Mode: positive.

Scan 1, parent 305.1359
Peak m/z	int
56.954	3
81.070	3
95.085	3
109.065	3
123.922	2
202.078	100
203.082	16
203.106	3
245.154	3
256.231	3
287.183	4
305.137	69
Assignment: The ion is C15H22NaO5+. Another ion of the same compound would help confirm this. Elutes at 382 s.

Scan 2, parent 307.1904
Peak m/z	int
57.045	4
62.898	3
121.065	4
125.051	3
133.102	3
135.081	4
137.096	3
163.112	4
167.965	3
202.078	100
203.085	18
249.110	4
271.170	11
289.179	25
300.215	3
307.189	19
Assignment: Best ion formula, uncertain: C18H27O4+. This spectrum alone may not be enough to confirm it. Elutes at 385 s.

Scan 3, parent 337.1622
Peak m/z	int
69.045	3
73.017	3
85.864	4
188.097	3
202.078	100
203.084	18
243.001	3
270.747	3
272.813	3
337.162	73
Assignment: Best ion formula, uncertain: C16H26NaO6+. Another ion of the same compound would help confirm this. Elutes at 386 s.

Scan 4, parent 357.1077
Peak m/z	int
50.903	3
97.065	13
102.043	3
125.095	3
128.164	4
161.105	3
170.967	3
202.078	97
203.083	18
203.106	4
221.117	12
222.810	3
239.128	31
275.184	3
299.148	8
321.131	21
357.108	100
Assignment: Neutral losses: HCl to 321.131. Fragments with one fitting formula: 97.065 C6H9O+. Elutes at 387 s.

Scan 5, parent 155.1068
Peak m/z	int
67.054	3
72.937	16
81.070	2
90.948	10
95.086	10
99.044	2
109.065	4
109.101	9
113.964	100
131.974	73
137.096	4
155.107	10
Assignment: Likely formula C9H14O2 ([M+H]+, ion C9H15O2+). Much of the strong signal is not assigned to this ion. Elutes at 391 s.

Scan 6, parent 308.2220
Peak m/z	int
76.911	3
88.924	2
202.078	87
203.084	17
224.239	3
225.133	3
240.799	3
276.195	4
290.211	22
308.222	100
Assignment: Best ion formula, uncertain: C18H30NO3+. Elutes at 392 s.

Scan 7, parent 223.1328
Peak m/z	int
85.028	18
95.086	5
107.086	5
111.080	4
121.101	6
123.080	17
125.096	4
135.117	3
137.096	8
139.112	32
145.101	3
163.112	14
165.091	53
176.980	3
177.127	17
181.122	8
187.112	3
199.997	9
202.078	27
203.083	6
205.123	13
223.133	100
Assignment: Likely formula C13H18O3 ([M+H]+, ion C13H19O3+). Elutes at 392 s.
Peaks: 223.133 precursor; 205.123 C13H17O2+ (loss of H2O); 187.112 C13H15O+ (loss of 2 H2O); 181.122 C11H17O2+ (loss of C2H2O); 177.127 C12H17O+ (loss of CH2O2); 165.091 C10H13O2+ (loss of C3H6O); 163.112 C11H15O+ (loss of C2H4O2); 145.101 C11H13+ (loss of C2H6O3); 139.112 C9H15O+ (loss of C4H4O2); 137.096 C9H13O+ (loss of C4H6O2); 135.117 C10H15+ (loss of C3H4O3); 125.096 C8H13O+ (loss of C5H6O2); 123.080 C8H11O+ (loss of C5H8O2); 121.101 C9H13+ (loss of C4H6O3); 111.080 C7H11O+ (loss of C6H8O2); 107.086 C8H11+ (loss of C5H8O3); 95.086 C7H11+ (loss of C6H8O3); 85.028 C4H5O2+ (loss of C9H14O)

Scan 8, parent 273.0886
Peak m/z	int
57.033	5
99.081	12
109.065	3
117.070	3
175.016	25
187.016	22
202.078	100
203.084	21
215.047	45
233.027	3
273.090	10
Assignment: Best ion formula, uncertain: C14H18KO3+. Another ion of the same compound would help confirm this. Elutes at 393 s.
Peaks: 273.090 precursor; 215.047 C11H12KO2+ (loss of C3H6O); 187.016 C9H8KO2+ (loss of C5H10O); 175.016 C8H8KO2+ (loss of C6H10O); 99.081 C6H11O+ (loss of C8H7KO2); 57.033 C3H5O+

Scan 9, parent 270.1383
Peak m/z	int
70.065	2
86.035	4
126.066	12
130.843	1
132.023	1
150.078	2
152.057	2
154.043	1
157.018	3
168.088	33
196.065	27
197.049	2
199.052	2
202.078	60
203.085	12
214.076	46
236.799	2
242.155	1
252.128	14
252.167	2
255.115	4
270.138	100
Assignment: Likely formula C11H19N5OS ([M+H]+, ion C11H20N5OS+). Class: Triazines. Elutes at 395 s.
Chance of each structure for C11H19N5OS [M+H]+: CS(=O)c1nc(NC2CC2)nc(NC(C)(C)C)n1: 49%; none of these: 51%
Peaks: 270.138 precursor; 252.128 C11H18N5S+ (loss of H2O); 214.076 C7H12N5OS+ (loss of C4H8); 196.065 C7H10N5S+ (loss of C4H10O); 168.088 C6H10N5O+ (loss of C5H10S); 157.018 C4H5N4OS+ (loss of C7H15N); 126.066 C5H8N3O+ (loss of C6H12N2S)

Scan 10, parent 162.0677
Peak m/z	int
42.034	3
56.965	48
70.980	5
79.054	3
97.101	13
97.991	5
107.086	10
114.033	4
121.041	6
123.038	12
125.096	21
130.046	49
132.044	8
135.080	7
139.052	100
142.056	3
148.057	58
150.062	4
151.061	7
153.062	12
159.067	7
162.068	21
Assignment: Fragments with one fitting formula: 97.101 C7H13+. Elutes at 395 s.

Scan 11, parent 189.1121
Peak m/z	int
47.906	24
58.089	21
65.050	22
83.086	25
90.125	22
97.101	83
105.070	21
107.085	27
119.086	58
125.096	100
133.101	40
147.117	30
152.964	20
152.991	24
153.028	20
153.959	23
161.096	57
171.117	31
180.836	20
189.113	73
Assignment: Likely formula C9H16O4 ([M+H]+, ion C9H17O4+). Elutes at 397 s.

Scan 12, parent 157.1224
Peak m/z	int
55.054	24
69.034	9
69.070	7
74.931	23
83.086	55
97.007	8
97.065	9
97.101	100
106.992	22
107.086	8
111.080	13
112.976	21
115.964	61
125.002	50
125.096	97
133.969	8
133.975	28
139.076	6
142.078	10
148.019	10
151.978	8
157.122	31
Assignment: Likely formula C9H16O2 ([M+H]+, ion C9H17O2+). Elutes at 397 s.
Peaks: 157.122 precursor; 125.096 C8H13O+ (loss of CH4O); 111.080 C7H11O+ (loss of C2H6O); 107.086 C8H11+ (loss of CH6O2); 97.101 C7H13+ (loss of C2H4O2); 97.065 C6H9O+ (loss of C3H8O); 83.086 C6H11+ (loss of C3H6O2); 69.070 C5H9+ (loss of C4H8O2); 69.034 C4H5O+ (loss of C5H12O); 55.054 C4H7+ (loss of C5H10O2)

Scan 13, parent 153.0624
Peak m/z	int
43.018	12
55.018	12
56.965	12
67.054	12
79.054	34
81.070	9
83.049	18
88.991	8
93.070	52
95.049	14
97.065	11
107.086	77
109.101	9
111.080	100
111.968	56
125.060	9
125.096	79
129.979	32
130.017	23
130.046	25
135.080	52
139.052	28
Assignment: Fragments with one fitting formula: 107.086 C8H11+, 93.070 C7H9+, 83.049 C5H7O+, 81.070 C6H9+, 79.054 C6H7+, 55.018 C3H3O+, 43.018 C2H3O+. Elutes at 397 s.

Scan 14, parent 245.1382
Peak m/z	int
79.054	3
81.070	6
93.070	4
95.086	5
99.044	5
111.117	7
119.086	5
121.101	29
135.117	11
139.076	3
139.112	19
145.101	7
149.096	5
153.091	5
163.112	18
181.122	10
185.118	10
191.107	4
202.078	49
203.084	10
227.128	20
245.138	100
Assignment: Likely formula C12H20O5 ([M+H]+, ion C12H21O5+). Elutes at 399 s.
Peaks: 245.138 precursor; 227.128 C12H19O4+ (loss of H2O); 191.107 C12H15O2+ (loss of 3 H2O); 185.118 C10H17O3+ (loss of C2H4O2); 181.122 C11H17O2+ (loss of CH2O2 + H2O); 163.112 C11H15O+ (loss of CH6O4); 153.091 C9H13O2+ (loss of C3H8O3); 149.096 C10H13O+ (loss of C2H8O4); 145.101 C11H13+ (loss of CH8O5); 139.112 C9H15O+ (loss of C3H6O4); 139.076 C8H11O2+ (loss of C4H10O3); 135.117 C10H15+ (loss of C2H6O5); 121.101 C9H13+ (loss of C3H8O5); 119.086 C9H11+ (loss of C3H10O5); 111.117 C8H15+ (loss of C4H6O5); 99.044 C5H7O2+ (loss of C7H14O3); 95.086 C7H11+ (loss of C5H10O5); 93.070 C7H9+ (loss of C5H12O5); 81.070 C6H9+ (loss of C6H12O5); 79.054 C6H7+ (loss of C6H14O5)

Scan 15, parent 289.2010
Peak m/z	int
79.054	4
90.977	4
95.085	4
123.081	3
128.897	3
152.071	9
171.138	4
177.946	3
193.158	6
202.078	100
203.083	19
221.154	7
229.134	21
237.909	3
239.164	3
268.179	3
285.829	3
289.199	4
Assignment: Best ion formula, uncertain: C15H29O5+. This spectrum alone may not be enough to confirm it. Much of the strong signal is not assigned to this ion. Elutes at 400 s.

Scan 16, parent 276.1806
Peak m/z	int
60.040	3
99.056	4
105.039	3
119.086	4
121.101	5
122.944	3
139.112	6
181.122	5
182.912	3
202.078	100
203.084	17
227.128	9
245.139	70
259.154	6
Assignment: The ion is C13H26NO5+. Another ion of the same compound would help confirm this. Much of the strong signal is not assigned to this ion. Elutes at 401 s.

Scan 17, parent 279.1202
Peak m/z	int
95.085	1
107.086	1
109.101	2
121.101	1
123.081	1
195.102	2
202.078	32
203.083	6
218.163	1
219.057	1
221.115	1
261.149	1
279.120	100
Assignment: The ion is C13H20NaO5+. Another ion of the same compound would help confirm this. Elutes at 406 s.

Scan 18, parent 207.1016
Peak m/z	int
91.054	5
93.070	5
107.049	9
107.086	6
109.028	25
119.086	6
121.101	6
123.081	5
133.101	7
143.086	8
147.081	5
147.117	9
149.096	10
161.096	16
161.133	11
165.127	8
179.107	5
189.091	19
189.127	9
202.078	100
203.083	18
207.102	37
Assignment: The ion is C12H15O3+. Elutes at 407 s.

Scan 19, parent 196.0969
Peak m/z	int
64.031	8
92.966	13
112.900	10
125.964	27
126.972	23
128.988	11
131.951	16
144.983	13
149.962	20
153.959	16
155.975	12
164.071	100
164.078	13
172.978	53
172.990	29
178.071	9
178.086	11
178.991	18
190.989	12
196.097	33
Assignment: Likely formula C10H13NO3 ([M+H]+, ion C10H14NO3+). Much of the strong signal is not assigned to this ion. Elutes at 408 s.

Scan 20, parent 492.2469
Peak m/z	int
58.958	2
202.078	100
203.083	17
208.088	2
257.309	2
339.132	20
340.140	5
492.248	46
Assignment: Ranked ion formulas (unconfirmed): C26H35N3NaO5+ (88% of fragment height). Elutes at 411 s.

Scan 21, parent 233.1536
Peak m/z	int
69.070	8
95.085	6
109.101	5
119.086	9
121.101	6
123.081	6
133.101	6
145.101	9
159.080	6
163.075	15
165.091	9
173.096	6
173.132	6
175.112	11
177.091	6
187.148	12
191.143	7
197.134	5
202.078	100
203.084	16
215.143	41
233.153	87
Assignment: The ion is C15H21O2+. Elutes at 412 s.

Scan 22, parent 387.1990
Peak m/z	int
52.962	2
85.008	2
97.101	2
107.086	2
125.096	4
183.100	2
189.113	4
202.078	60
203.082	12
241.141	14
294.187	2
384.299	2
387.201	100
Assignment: Neutral losses: C6H10O4 to 241.141. Ranked ion formulas (unconfirmed): C17H32NaO8+ (64% of fragment height). Top candidate: [M+Na]+ of C17H32O8. Assuming C17H32NaO8+: fragment formulas: 241.141 C11H22NaO4+, 189.113 C9H17O4+, 125.096 C8H13O+. Elutes at 413 s.

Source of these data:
Listed for the study as a whole: Synechococcus, environmental samples
Acquired on: Orbitrap Exploris 480
Method: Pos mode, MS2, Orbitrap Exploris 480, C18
Material: algal extract only
Dataset: DOM Interlab Ring Trial LCMS - Lab 26
